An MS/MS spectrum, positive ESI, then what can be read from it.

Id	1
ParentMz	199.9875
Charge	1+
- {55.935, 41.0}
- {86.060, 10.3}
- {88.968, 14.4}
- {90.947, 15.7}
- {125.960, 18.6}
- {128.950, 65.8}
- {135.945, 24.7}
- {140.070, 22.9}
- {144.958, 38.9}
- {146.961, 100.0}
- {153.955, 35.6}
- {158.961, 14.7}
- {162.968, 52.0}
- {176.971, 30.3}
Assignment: Reads as inorganic or metal-containing ion. A better scan would help confirm this. Confidence 0.78. RT 3.6 min.

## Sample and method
Source given for the study: environmental samples
Extract: PPL solid-phase extraction
Material: algae extract
Method: laboratory 16
Project: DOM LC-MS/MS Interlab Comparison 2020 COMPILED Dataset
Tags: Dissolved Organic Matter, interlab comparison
